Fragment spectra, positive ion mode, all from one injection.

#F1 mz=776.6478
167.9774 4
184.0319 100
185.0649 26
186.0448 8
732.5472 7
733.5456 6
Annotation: A weak lead: PC O-36:1, C44H88NO7P, [M+H]+. The selected precursor is its M+2 isotope peak. It comes off at 1391 s.

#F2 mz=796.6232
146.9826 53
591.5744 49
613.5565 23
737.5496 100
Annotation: Tentative composition C44H88NNaO7P+. Likely class: Glycerophospholipids. It comes off at 1391 s.
Peaks: 737.5496 C41H79NaO7P+; 613.5565 C39H74NaO3+; 591.5744 C39H75O3+; 146.9826 C2H5NaO4P+

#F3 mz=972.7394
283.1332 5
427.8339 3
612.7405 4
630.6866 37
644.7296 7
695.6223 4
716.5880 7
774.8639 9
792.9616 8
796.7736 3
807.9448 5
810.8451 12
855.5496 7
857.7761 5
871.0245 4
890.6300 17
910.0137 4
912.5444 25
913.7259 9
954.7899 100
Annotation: Tentative composition C54H102NO13+. This scan alone may not settle the call. It comes off at 1393 s.

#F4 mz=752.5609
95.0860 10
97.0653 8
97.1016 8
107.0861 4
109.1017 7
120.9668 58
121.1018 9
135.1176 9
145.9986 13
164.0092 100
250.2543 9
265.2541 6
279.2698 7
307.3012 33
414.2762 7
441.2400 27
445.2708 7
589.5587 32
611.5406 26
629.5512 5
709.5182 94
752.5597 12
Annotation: Tentative composition C41H80NNaO7P+. This scan alone may not settle the call. It comes off at 1395 s.
Peaks: 752.5597 C41H80NNaO7P+ (precursor); 709.5182 C39H75NaO7P+; 629.5512 C39H74NaO4+; 611.5406 C39H72NaO3+; 589.5587 C39H73O3+; 445.2708 C21H43NaO6P+; 441.2400 C21H39NaO6P+; 414.2762 C20H42NNaO4P+; 307.3012 C21H39O+; 279.2698 C19H35O+; 265.2541 C18H33O+; 250.2543 C17H32N+; 164.0092 C2H8NNaO4P+; 145.9986 C2H6NNaO3P+; 135.1176 C10H15+; 121.1018 C9H13+; 109.1017 C8H13+; 107.0861 C8H11+; 97.1016 C7H13+; 97.0653 C6H9O+; 95.0860 C7H11+

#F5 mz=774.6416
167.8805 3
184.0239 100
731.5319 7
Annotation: Tentative composition C44H89NO7P+. It comes off at 1396 s.

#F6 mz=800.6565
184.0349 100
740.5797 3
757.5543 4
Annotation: Tentative composition C46H91NO7P+. It comes off at 1397 s.

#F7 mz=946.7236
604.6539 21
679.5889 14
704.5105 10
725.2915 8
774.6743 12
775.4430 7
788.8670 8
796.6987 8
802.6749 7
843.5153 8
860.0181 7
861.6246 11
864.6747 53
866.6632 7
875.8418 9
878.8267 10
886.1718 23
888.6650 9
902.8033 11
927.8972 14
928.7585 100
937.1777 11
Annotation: Tentative composition C52H100NO13+. This scan alone may not settle the call. It comes off at 1398 s.

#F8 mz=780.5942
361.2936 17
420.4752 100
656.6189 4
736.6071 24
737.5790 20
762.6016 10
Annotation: Tentative composition C45H83NO7P+. Much of the strong signal is not assigned to this ion. It comes off at 1398 s.

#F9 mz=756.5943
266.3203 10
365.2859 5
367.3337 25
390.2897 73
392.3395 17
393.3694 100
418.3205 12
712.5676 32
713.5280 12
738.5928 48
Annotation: Composition C43H83NO7P+; not identified further. This scan alone may not settle the call. It comes off at 1399 s.

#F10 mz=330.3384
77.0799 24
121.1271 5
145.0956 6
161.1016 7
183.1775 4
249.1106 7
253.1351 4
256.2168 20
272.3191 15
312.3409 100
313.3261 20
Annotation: Tentative composition C20H44NO2+. Much of the strong signal is not assigned to this ion. It comes off at 1400 s.

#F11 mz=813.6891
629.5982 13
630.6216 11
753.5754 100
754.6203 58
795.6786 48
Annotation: Tentative composition C47H94N2O6P+. This scan alone may not settle the call. It comes off at 1401 s.

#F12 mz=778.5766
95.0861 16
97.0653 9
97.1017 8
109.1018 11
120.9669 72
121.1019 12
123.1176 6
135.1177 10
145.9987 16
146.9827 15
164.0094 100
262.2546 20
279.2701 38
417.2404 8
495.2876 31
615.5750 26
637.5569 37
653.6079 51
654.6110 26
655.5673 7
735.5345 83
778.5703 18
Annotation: Likely formula C43H82NO7P ([M+Na]+, ion C43H82NNaO7P+). Likely class: Glycerophospholipids. It comes off at 1402 s.
Peaks: 778.5703 C43H82NNaO7P+ (precursor); 735.5345 C41H77NaO7P+; 655.5673 C41H76NaO4+; 615.5750 C41H75O3+; 495.2876 C25H45NaO6P+; 417.2404 C19H39NaO6P+; 279.2701 C19H35O+; 262.2546 C18H32N+; 164.0094 C2H8NNaO4P+; 146.9827 C2H5NaO4P+; 145.9987 C2H6NNaO3P+; 135.1177 C10H15+; 123.1176 C9H15+; 121.1019 C9H13+; 109.1018 C8H13+; 97.1017 C7H13+; 97.0653 C6H9O+; 95.0861 C7H11+

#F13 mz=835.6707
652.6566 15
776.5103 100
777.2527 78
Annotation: Composition C47H93N2NaO6P+; not identified further. This scan alone may not settle the call. Much of the strong signal is not assigned to this ion. It comes off at 1403 s.

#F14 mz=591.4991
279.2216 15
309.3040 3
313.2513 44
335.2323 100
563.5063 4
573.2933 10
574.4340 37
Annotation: Tentative composition C35H68NaO5+. Another ion of the same compound would help confirm this. It comes off at 1404 s.

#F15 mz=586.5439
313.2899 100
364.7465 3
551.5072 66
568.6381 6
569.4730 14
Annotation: Likely formula C35H68O5 ([M+NH4]+, ion C35H72NO5+). Likely class: Glycerolipids. It comes off at 1405 s.
Peaks: 551.5072 C35H67O4+; 313.2899 C23H37+

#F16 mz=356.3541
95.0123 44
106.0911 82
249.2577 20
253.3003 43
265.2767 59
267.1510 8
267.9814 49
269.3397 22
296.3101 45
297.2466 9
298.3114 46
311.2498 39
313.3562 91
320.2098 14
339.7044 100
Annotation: Composition C22H46NO2+; not identified further. Much of the strong signal is not assigned to this ion. It comes off at 1408 s.

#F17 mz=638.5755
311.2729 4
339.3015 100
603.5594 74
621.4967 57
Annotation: Tentative composition C39H76NO5+. It comes off at 1412 s.

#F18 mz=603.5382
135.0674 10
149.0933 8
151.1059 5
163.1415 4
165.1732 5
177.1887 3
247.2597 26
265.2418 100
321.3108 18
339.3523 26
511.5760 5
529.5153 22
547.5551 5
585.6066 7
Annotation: Composition C39H71O4+; not identified further. This scan alone may not settle the call. Much of the strong signal is not assigned to this ion. It comes off at 1415 s.

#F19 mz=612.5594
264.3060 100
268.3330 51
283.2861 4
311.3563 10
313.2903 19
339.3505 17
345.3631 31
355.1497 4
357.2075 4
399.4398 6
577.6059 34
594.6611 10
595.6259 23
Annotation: Tentative composition C37H74NO5+. Much of the strong signal is not assigned to this ion. It comes off at 1416 s.

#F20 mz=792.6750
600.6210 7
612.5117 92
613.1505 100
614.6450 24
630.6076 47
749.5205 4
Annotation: Tentative composition C48H90NO7+. This scan alone may not settle the call. Much of the strong signal is not assigned to this ion. It comes off at 1420 s.

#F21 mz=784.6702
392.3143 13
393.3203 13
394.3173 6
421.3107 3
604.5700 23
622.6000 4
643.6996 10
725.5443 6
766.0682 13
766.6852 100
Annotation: Tentative composition C46H90NO8+. This scan alone may not settle the call. Much of the strong signal is not assigned to this ion. It comes off at 1422 s.

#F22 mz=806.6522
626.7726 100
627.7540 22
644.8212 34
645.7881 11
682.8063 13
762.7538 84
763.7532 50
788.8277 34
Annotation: Tentative composition C46H89NNaO8+. Another ion of the same compound would help confirm this. It comes off at 1423 s.

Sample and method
Organism or sample type: Homo sapiens
MS platform: LTQ Orbitrap Velos
Material: cells
Time: 48 h
Treatment: viral protein NSP1 plasmid
Strain: HEK293T
Title: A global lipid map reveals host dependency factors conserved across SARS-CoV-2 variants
